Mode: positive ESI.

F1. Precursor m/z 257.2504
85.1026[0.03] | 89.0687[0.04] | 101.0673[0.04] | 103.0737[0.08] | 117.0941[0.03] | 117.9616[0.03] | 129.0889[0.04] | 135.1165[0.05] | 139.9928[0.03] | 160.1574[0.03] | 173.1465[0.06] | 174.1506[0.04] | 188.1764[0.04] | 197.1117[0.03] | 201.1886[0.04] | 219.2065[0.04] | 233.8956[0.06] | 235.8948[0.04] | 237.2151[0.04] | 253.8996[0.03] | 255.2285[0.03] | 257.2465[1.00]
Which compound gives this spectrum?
Tentative composition C16H33O2+. This scan alone may not settle the call. RT = 7.4 min

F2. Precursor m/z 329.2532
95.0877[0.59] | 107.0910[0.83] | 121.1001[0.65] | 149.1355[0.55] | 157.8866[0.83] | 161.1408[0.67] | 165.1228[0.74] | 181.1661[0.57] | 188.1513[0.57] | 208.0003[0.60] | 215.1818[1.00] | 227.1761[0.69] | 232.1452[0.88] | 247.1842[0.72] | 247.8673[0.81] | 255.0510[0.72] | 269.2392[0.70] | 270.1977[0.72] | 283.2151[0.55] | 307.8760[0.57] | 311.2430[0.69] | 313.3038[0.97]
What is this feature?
Tentative composition C22H33O2+. This scan alone may not settle the call. RT = 6.9 min

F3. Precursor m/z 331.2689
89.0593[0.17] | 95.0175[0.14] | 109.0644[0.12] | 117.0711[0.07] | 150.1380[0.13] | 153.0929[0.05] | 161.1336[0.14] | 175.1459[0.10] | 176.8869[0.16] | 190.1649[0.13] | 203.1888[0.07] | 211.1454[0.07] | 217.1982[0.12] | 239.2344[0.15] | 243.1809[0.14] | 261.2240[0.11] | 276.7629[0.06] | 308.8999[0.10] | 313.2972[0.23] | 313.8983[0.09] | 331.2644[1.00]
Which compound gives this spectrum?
Tentative composition C22H35O2+. This scan alone may not settle the call. RT = 7.1 min

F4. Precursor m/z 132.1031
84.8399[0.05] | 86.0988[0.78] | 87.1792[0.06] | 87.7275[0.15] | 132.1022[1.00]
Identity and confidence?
Tentative composition C6H14NO2+. This scan alone may not settle the call. RT = 6.4 min

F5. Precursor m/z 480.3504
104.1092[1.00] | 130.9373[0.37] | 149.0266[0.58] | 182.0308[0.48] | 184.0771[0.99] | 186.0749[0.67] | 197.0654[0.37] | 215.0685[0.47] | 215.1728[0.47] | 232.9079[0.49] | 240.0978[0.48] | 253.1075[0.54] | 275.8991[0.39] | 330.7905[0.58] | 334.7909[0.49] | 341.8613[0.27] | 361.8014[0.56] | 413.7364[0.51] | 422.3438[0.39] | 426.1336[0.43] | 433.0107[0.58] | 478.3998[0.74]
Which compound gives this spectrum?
Tentative composition C24H51NO6P+. RT = 6.3 min

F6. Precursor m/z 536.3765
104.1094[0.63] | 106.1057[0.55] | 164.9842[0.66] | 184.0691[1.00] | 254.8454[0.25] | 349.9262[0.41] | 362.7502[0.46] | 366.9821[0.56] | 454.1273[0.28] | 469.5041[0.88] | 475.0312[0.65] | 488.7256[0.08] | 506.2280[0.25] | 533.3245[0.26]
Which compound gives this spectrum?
Tentative composition C27H55NO7P+. Much of the strong signal is not assigned to this ion. RT = 6.5 min

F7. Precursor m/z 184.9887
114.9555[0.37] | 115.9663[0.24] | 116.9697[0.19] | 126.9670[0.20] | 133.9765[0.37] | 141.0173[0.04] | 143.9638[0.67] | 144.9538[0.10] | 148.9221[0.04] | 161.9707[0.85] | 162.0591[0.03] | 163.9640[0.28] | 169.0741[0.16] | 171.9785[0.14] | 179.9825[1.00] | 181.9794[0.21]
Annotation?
Likely inorganic or metal-containing ion. This scan alone may not settle the call. RT = 7.4 min

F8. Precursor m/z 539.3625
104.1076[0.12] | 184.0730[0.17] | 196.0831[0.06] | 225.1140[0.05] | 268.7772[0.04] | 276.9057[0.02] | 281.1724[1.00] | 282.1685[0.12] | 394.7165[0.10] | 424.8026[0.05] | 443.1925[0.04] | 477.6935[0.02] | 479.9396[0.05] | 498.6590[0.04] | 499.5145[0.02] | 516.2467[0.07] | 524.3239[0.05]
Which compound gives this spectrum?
Tentatively dibutyladipate, CCCCOC(=O)CCCCC(=O)OCCCC (C14H26O4, [2M+Na]+). This ion alone may not settle the call. RT = 5.4 min.
Peaks:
225.1140 C12H17O4+
281.1724 C14H26NaO4+

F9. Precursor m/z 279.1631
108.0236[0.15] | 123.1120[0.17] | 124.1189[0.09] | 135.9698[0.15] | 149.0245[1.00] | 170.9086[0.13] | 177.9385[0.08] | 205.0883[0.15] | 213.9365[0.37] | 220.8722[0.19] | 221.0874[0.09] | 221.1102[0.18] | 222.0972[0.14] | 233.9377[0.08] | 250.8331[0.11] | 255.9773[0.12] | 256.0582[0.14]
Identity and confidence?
Composition C16H23O4+; not identified further. This scan alone may not settle the call. Much of the strong signal is not assigned to this ion. RT = 6.1 min

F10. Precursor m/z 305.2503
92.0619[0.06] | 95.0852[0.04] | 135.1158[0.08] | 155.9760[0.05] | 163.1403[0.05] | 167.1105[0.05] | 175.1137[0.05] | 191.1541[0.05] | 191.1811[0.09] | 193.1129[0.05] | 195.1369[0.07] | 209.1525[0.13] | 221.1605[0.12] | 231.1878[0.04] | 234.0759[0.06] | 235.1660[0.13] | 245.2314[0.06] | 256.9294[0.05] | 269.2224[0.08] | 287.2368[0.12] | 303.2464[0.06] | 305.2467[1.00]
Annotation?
Composition C20H33O2+; not identified further. RT = 7.0 min

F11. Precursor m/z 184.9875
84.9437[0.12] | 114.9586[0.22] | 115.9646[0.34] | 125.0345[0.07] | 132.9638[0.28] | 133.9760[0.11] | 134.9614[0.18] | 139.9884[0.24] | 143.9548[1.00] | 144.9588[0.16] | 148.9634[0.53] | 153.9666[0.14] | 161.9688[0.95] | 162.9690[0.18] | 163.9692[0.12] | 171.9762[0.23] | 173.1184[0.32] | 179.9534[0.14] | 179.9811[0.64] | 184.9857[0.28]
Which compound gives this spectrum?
Likely inorganic or metal-containing ion. This scan alone may not settle the call. RT = 6.9 min

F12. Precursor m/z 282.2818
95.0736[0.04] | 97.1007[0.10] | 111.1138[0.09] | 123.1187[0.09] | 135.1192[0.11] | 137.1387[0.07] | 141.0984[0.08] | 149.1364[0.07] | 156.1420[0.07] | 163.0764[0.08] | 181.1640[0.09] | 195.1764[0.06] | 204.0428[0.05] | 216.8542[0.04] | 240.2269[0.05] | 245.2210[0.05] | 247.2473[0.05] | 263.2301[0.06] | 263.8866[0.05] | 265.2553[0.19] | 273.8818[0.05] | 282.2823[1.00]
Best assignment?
Composition C18H36NO+; not identified further. RT = 7.1 min

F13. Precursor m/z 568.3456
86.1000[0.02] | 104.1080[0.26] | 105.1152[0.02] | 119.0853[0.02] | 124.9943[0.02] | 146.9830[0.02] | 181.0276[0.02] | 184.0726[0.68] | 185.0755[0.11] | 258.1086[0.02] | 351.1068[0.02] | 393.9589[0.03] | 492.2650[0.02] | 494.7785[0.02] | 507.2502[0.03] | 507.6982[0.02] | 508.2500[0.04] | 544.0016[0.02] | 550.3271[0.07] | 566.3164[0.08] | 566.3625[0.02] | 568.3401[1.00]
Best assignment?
Probably LPC 22:6, C30H50NO7P, as [M+H]+. RT = 5.7 min.
Peaks:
104.1080 C5H14NO+
184.0726 C5H15NO4P+
550.3271 C30H49NO6P+ loss of H2O
568.3401 C30H51NO7P+ (precursor)

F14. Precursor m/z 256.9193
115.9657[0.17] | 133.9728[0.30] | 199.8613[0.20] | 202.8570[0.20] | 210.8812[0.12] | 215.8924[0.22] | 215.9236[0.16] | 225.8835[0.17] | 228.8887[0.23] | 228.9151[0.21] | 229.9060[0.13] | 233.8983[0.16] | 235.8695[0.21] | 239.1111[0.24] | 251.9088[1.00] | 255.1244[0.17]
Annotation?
Likely inorganic or metal-containing ion. This scan alone may not settle the call. RT = 5.4 min

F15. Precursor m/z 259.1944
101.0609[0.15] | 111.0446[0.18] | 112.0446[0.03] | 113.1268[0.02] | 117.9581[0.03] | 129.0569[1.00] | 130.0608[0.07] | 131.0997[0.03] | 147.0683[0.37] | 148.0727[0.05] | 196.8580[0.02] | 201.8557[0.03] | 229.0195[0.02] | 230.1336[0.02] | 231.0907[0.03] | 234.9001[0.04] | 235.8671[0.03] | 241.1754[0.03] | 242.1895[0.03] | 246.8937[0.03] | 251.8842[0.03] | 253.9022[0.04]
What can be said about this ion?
Likely formula C14H26O4 ([M+H]+, ion C14H27O4+). This scan alone may not settle the call. RT = 5.4 min.
Peaks:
101.0609 C5H9O2+
111.0446 C6H7O2+
129.0569 C6H9O3+

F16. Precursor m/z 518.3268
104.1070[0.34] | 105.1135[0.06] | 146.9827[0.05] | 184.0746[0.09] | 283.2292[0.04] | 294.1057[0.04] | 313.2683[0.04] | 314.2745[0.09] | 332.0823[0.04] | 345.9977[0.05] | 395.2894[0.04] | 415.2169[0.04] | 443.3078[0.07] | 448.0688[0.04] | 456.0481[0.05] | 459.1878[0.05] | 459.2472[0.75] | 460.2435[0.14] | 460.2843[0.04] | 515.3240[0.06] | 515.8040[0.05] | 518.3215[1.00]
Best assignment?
Probably LPC 16:0, C24H50NO7P, as [M+Na]+. RT = 6.0 min.
Peaks:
104.1070 C5H14NO+
146.9827 C2H5NaO4P+
283.2292 C17H31O3+
294.1057 C9H22NNaO6P+
459.2472 C21H41NaO7P+ loss of C3H9N
460.2435 C20H40NNaO7P+ loss of C4H10
518.3215 C24H50NNaO7P+ (precursor)

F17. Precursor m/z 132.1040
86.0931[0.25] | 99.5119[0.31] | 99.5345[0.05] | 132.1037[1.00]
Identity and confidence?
Composition C6H14NO2+; not identified further. This scan alone may not settle the call. RT = 6.0 min

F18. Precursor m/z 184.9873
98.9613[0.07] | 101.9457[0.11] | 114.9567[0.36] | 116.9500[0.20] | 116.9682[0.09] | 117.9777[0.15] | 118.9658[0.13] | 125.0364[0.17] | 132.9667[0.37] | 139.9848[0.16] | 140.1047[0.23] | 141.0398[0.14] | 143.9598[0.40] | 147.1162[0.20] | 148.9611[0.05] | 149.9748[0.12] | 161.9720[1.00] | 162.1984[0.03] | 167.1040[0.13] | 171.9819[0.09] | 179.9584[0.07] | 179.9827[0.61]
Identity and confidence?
Likely inorganic or metal-containing ion. RT = 6.3 min

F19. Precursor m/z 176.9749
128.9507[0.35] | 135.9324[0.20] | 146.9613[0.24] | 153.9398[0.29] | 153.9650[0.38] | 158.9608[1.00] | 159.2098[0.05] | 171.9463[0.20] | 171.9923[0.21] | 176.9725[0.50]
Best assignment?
Likely inorganic or metal-containing ion. This scan alone may not settle the call. RT = 5.5 min

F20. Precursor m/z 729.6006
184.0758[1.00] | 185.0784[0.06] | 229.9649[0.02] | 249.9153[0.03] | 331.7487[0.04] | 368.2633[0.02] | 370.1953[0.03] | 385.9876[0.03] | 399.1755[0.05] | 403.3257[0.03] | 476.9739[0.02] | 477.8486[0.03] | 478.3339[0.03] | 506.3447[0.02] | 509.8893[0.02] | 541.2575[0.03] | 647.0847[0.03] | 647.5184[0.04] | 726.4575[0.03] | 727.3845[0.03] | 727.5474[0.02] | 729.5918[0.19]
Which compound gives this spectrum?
Tentative composition C41H82N2O6P+. RT = 7.2 min

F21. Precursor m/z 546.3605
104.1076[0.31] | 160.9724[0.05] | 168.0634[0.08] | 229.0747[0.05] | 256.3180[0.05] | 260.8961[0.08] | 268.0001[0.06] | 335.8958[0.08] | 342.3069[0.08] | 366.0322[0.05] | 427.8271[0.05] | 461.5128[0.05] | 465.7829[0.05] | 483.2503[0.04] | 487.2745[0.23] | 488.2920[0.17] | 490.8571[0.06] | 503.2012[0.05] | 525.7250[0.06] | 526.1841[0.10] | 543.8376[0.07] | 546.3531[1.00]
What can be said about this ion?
Tentatively the lipid LPC 18:0 (C26H54NO7P, [M+Na]+). RT = 6.7 min

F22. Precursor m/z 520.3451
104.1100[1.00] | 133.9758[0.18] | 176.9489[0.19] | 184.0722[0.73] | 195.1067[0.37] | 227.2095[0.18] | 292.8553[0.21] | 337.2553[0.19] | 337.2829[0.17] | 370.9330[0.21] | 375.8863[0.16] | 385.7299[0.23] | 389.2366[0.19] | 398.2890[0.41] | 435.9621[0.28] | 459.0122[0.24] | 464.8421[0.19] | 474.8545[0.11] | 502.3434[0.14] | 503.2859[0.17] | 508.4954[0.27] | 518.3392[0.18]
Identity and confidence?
Tentative composition C26H51NO7P+. RT = 5.8 min

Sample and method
Organism: Homo sapiens
Mass spectrometer: maXis
Study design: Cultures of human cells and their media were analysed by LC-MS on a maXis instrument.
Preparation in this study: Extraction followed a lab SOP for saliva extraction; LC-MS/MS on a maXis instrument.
Sample metadata: method: maXis; material: cell culture
Title: Human cell cultures
